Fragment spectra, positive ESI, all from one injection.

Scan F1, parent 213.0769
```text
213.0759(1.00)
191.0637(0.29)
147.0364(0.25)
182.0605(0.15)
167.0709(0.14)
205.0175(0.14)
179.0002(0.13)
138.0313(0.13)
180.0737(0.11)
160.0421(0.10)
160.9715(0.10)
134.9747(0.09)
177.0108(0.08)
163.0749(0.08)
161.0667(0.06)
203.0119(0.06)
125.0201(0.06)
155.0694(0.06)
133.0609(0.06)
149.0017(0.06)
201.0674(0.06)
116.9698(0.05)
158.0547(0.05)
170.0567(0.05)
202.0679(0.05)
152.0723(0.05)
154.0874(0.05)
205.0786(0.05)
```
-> Neutral losses: CH2O2 to 167.0709. RT 2.3 min.

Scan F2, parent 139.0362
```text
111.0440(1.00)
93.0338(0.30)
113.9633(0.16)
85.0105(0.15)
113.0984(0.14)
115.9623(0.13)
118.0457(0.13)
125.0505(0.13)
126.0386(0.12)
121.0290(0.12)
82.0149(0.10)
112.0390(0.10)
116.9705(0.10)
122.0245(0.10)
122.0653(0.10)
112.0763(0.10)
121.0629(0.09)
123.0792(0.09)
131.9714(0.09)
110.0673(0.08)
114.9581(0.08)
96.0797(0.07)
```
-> Unknown. RT 1.0 min.

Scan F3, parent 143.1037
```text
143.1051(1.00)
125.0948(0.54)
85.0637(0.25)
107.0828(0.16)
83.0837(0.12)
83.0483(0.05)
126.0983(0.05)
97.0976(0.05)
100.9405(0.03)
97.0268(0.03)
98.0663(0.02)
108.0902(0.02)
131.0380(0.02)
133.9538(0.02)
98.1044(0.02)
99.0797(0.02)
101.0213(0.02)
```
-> Ion formula probably C6H16NaO2+. This ion alone may not settle the call. RT 0.9 min.
